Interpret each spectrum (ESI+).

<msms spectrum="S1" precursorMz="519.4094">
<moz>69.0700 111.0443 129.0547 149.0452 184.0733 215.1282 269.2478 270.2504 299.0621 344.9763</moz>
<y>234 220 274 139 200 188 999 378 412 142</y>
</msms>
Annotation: Small ions: 129.0547 C6H9O3+, 111.0443 C6H7O2+, 69.0700 C5H9+. Eluted at 391 s. Collision energy 30.

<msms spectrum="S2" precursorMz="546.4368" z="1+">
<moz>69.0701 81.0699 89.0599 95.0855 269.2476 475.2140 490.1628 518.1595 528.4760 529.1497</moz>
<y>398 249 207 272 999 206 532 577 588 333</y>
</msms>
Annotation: Tentative composition C30H60NO7+. Eluted at 393 s. Collision energy 30.
Fragment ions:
69.0701 C5H9+
81.0699 C6H9+
95.0855 C7H11+
269.2476 C17H33O2+

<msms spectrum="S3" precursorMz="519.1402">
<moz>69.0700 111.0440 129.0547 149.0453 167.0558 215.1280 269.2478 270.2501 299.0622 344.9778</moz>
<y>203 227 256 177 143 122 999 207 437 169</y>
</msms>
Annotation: Small ions: 129.0547 C6H9O3+, 111.0440 C6H7O2+, 69.0700 C5H9+. The spectrum may be mixed. Eluted at 393 s. Collision energy 30.

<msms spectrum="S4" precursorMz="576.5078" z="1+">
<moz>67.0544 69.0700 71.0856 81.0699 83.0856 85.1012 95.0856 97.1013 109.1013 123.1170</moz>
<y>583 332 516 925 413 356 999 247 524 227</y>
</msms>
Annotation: Small ions: 123.1170 C9H15+, 109.1013 C8H13+, 97.1013 C7H13+, 95.0856 C7H11+, 85.1012 C6H13+, 83.0856 C6H11+, 81.0699 C6H9+, 71.0856 C5H11+, 69.0700 C5H9+, 67.0544 C5H7+. Eluted at 394 s. Collision energy 30.

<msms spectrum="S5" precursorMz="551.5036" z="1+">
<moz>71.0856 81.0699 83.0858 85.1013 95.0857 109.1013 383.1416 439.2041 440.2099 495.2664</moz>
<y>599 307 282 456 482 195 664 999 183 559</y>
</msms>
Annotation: Ion formula C35H67O4+; adduct and structure open. Likely class: Glycerolipids. Eluted at 395 s. Collision energy 30.
Fragment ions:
71.0856 C5H11+
81.0699 C6H9+
83.0858 C6H11+
85.1013 C6H13+
95.0857 C7H11+
109.1013 C8H13+

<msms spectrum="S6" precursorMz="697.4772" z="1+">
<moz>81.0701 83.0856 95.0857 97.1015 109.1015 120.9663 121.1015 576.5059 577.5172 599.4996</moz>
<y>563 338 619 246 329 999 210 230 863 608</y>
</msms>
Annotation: Tentative composition C37H71NaO8P+. Another ion of the same compound would help confirm this. Eluted at 399 s. Collision energy 30.
Fragment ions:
81.0701 C6H9+
83.0856 C6H11+
95.0857 C7H11+
97.1015 C7H13+
109.1015 C8H13+
121.1015 C9H13+
577.5172 C35H70NaO4+ loss of C2HO4P

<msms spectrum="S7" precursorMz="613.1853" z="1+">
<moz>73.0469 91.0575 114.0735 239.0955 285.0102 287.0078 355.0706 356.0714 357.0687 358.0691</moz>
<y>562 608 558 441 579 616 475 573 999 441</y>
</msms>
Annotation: No confident match or formula. Eluted at 400 s. Collision energy 30.

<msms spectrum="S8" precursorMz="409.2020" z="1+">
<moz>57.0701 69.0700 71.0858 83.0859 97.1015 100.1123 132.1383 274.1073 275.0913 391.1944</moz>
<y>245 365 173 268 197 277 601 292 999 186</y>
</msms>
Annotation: Ion formula C25H29O5+; adduct and structure open. A better scan would help confirm this. Eluted at 401 s. Collision energy 30.
Fragment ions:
57.0701 C4H9+
69.0700 C5H9+
71.0858 C5H11+
83.0859 C6H11+
97.1015 C7H13+
275.0913 C15H15O5+ loss of C10H14

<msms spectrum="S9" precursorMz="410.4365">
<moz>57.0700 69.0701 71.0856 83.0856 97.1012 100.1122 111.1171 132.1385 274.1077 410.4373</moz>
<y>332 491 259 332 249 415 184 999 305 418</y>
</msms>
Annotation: C27H56NO+; most likely C27H55NO as [M+H]+. No structure assigned. Eluted at 401 s. Collision energy 30.
Fragment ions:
57.0700 C4H9+
69.0701 C5H9+
71.0856 C5H11+
83.0856 C6H11+
97.1012 C7H13+
100.1122 C6H14N+
111.1171 C8H15+
132.1385 C7H18NO+
410.4373 C27H56NO+ precursor

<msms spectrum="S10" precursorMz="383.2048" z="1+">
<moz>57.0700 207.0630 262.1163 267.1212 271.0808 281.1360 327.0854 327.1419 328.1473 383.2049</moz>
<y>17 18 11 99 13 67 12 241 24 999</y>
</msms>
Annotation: [M+Na]+ of C18H32O7, probably Tributyl citrate, CCCCOC(=O)CC(O)(CC(=O)OCCCC)C(=O)OCCCC. Likely class: Carboxylic acids and derivatives. Eluted at 406 s. Collision energy 30.
Fragment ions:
57.0700 C4H9+ (*CCCC)
207.0630 C9H12NaO4+ loss of C9H20O3
267.1212 C12H20NaO5+ loss of C6H12O2
281.1360 C13H22NaO5+ loss of C5H10O2
327.1419 C14H24NaO7+ loss of C4H8
383.2049 C18H32NaO7+ precursor
Chance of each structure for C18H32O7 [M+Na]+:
0.86 Tributyl citrate, CCCCOC(=O)CC(O)(CC(=O)OCCCC)C(=O)OCCCC
0.06 tris(2-methylpropyl) 2-hydroxypropane-1,2,3-tricarboxylate, CC(C)COC(=O)CC(O)(CC(=O)OCC(C)C)C(=O)OCC(C)C
0.08 not listed

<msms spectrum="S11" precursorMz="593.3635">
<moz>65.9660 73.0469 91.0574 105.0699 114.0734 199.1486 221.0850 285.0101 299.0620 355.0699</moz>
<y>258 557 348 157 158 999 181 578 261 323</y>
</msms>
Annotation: Small ions: 105.0699 C8H9+. The spectrum may be mixed. Eluted at 409 s. Collision energy 30.

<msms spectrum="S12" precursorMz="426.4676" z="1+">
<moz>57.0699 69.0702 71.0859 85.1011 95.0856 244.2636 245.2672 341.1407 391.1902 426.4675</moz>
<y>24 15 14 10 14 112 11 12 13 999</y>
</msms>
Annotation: Tentative composition C28H60NO+. Eluted at 409 s. Collision energy 30.
Fragment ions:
57.0699 C4H9+
69.0702 C5H9+
71.0859 C5H11+
85.1011 C6H13+
95.0856 C7H11+
244.2636 C15H34NO+ loss of C13H26
426.4675 C28H60NO+ precursor

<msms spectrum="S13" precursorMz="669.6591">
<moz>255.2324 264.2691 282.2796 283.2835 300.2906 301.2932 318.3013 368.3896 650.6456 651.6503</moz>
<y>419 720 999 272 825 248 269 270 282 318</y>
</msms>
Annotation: A weak lead: Cer 42:0;O3, C42H85NO4, [M+H]+. The selected precursor is its M+1 isotope peak. Eluted at 409 s. Collision energy 30.

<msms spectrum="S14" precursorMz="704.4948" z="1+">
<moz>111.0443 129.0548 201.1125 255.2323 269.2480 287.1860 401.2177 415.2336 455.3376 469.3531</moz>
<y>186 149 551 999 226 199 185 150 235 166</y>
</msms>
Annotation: Tentative formulas, best first: C37H70NO11+ (score 0.81, explains 92%). If right, neutral C37H66O11, [M+NH4]+. Under C37H70NO11+: peaks explained: 469.3531 C27H49O6+, 455.3376 C26H47O6+, 415.2336 C21H35O8+, 401.2177 C20H33O8+, 287.1860 C15H27O5+, 269.2480 C17H33O2+, 255.2323 C16H31O2+, 201.1125 C10H17O4+, 129.0548 C6H9O3+, 111.0443 C6H7O2+. Eluted at 411 s. Collision energy 30.

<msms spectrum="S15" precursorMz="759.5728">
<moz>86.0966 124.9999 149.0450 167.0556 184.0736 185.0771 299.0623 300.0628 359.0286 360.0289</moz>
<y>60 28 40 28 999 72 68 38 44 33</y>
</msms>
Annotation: Probably PC 34:2, C42H80NO8P, as [M+H]+. The selected precursor is its M+1 isotope peak. The spectrum may be mixed. Eluted at 411 s. Collision energy 30.

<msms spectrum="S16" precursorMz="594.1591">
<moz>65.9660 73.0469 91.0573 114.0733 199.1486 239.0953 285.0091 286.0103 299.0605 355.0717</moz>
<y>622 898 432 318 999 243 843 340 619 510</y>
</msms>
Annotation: No annotation. The spectrum may be mixed. Eluted at 413 s. Collision energy 30.

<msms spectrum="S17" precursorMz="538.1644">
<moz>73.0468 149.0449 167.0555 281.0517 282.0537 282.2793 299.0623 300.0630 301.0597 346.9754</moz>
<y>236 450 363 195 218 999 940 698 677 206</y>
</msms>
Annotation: Small ions: 149.0449 C5H9O5+. Eluted at 413 s. Collision energy 30.

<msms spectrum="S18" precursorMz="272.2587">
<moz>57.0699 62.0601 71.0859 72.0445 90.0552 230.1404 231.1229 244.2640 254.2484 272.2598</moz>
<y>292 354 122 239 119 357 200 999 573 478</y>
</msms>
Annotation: C16H34NO2+; most likely C16H33NO2 as [M+H]+. No structure assigned. Eluted at 413 s. Collision energy 30.
Fragment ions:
57.0699 C4H9+
62.0601 C2H8NO+
71.0859 C5H11+
72.0445 C3H6NO+
90.0552 C3H8NO2+ loss of C13H26
244.2640 C15H34NO+ loss of CO
254.2484 C16H32NO+ loss of H2O
272.2598 C16H34NO2+ precursor

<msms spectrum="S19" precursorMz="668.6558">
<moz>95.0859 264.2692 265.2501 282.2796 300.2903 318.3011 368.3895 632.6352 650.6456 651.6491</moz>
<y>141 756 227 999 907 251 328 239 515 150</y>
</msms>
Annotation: A weak lead: Cer 42:0;O3, C42H85NO4, [M+H]+. Eluted at 415 s. Collision energy 30.
Fragment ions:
95.0859 C7H11+
264.2692 C18H34N+
282.2796 C18H36NO+
300.2903 C18H38NO2+
318.3011 C18H40NO3+
368.3895 C24H50NO+
632.6352 C42H82NO2+ loss of 2 H2O
650.6456 C42H84NO3+ loss of H2O

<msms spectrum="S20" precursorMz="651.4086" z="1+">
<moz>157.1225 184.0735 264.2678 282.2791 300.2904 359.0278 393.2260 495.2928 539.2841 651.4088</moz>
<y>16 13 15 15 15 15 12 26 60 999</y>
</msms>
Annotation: Small ions: 157.1225 C9H17O2+. Eluted at 415 s. Collision energy 30.

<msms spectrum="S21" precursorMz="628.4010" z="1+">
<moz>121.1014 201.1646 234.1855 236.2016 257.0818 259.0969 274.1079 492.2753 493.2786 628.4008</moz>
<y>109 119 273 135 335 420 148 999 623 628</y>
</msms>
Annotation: Small ions: 121.1014 C9H13+. Eluted at 416 s. Collision energy 30.

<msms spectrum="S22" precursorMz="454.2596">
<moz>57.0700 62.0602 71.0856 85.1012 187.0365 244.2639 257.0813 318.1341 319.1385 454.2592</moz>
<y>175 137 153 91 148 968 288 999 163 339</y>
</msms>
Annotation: Tentative formulas, best first: C27H36NO5+ (score 0.76, explains 76%). Under C27H36NO5+: peaks explained: 318.1341 C17H20NO5+, 257.0813 C15H13O4+, 85.1012 C6H13+, 71.0856 C5H11+, 62.0602 C2H8NO+, 57.0700 C4H9+. Eluted at 417 s. Collision energy 30.

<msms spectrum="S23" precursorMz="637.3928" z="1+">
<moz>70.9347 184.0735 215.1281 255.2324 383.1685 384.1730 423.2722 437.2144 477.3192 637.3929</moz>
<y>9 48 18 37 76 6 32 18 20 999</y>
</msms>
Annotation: Tentative formulas, best first: C33H58NaO10+ (score 0.64, explains 84%). If right, neutral C33H58O10, [M+Na]+. Under C33H58NaO10+: peaks explained: 477.3192 C26H46NaO6+, 437.2144 C21H34NaO8+, 423.2722 C22H40NaO6+, 383.1685 C17H28NaO8+, 255.2324 C16H31O2+, 215.1281 C11H19O4+. Eluted at 419 s. Collision energy 30.

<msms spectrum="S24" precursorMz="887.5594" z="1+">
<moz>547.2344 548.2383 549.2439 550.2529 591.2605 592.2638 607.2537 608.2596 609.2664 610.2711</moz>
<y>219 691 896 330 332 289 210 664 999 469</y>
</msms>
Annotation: Tentative composition C55H73N4O6+. The selected precursor is its M+2 isotope peak. Eluted at 419 s. Collision energy 30.

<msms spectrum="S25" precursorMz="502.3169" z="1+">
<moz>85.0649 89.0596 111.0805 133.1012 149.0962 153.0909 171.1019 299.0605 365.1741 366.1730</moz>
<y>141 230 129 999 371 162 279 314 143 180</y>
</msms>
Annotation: Tentatively CCCc1ccc(C2OC(C(O)CO)C3OC(c4ccc(CCC)cc4)OC(CCC)C3O2)cc1 (C29H40O6, [M+NH4]+). Eluted at 423 s. Collision energy 30.
Fragment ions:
85.0649 C5H9O+
111.0805 C7H11O+
133.1012 C10H13+
149.0962 C10H13O+
153.0909 C9H13O2+
171.1019 C9H15O3+
Chance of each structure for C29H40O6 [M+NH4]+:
0.54 CCCc1ccc(C2OC(C(O)CO)C3OC(c4ccc(CCC)cc4)OC(CCC)C3O2)cc1
0.46 not listed

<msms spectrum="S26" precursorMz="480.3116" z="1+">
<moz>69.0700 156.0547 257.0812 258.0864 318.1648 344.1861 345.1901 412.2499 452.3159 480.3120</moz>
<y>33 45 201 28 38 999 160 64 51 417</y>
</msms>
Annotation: Tentative formulas, best first: C30H42NO4+ (score 0.75, explains 70%). Under C30H42NO4+: fragments: 452.3159 C29H42NO3+, 412.2499 C25H34NO4+, 344.1861 C20H26NO4+, 257.0812 C15H13O4+. Eluted at 425 s. Collision energy 30.

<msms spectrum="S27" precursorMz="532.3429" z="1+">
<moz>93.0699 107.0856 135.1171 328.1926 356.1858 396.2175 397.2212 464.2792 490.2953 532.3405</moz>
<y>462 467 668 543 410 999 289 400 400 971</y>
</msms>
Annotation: Precursor loses C3H6 to 490.2953, C5H8 to 464.2792. Small ions: 135.1171 C10H15+, 107.0856 C8H11+, 93.0699 C7H9+. Eluted at 432 s. Collision energy 30.

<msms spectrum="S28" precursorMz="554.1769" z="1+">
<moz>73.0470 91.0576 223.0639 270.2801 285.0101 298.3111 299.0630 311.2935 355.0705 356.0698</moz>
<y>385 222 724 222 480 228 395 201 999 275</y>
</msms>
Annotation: No annotation. Eluted at 432 s. Collision energy 30.

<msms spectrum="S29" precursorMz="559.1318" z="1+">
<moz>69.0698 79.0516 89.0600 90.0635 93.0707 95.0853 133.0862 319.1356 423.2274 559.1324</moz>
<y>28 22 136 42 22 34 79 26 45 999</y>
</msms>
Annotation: Small ions: 133.0862 C6H13O3+, 95.0853 C7H11+, 89.0600 C4H9O2+, 69.0698 C5H9+. Possible markers: 133.0862 (polyethylene glycol unit), 89.0600 (polyethylene glycol unit). Eluted at 432 s. Collision energy 30.

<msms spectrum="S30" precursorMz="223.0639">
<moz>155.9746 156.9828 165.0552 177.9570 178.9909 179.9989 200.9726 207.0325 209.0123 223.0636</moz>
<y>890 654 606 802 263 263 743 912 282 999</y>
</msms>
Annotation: No confident match or formula. Eluted at 436 s. Collision energy 30.

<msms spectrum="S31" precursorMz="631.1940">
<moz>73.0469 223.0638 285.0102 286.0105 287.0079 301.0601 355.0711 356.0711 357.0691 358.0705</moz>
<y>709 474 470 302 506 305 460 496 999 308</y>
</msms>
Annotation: No confident match or formula. Eluted at 437 s. Collision energy 30.

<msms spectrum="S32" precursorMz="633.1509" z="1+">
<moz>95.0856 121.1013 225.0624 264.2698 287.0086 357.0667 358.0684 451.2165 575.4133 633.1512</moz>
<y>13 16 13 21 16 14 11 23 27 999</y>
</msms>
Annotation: Small ions: 121.1013 C9H13+, 95.0856 C7H11+. Eluted at 442 s. Collision energy 30.

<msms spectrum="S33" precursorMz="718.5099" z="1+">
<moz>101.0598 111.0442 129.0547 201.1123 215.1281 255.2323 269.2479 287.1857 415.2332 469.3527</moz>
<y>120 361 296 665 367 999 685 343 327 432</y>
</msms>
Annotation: Tentative formulas, best first: C38H72NO11+ (score 0.54, explains 91%). Under C38H72NO11+: main product ions: 469.3527 C27H49O6+, 415.2332 C21H35O8+, 287.1857 C15H27O5+, 269.2479 C17H33O2+, 255.2323 C16H31O2+, 215.1281 C11H19O4+, 201.1123 C10H17O4+, 129.0547 C6H9O3+, 111.0442 C6H7O2+, 101.0598 C5H9O2+. Eluted at 442 s. Collision energy 30.

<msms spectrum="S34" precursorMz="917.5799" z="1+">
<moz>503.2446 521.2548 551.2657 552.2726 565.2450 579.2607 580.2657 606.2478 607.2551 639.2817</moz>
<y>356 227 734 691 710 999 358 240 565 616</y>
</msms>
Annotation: Tentative composition C56H77N4O7+. Eluted at 442 s. Collision energy 30.
Fragment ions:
551.2657 C33H35N4O4+
552.2726 C30H38N3O7+
565.2450 C33H33N4O5+
579.2607 C34H35N4O5+
607.2551 C35H35N4O6+
639.2817 C36H39N4O7+
Chance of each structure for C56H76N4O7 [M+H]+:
0.27 C=Cc1c(C)c2cc3nc(c4c5nc(cc6[nH]c(cc1[nH]2)c(C)c6CC)C(C)=C5C(=O)OC4(OC)C(=O)OC)C(CCC(=O)OCC=C(C)CCCC(C)CCCC(C)CCCC(C)C)C3C
0.04 C=Cc1c2[nH]c(c1C)C=C1N=C(C(=C(O)C(=O)OC)C3=NC(=CC4=NC(=C2)C(C)=C4CC)C(C)=C3C(=O)OC)C(CCC(=O)OCC=C(C)CCCC(C)CCCC(C)CCCC(C)C)C1C
0.69 not listed

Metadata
Mass spectrometer: Thermo Orbitrap Exploris 120
Sample metadata: treatment: thermophilic isolate inoculated, 55 C for 48 hours; group: thermophile; material: sterilized milk culture; method: positive ion mode; strain: isolate CR2; chromatography: Reversed phase; ACQUITY UPLC HSS T3 (150 x 2.1mm,1.8um)
Project: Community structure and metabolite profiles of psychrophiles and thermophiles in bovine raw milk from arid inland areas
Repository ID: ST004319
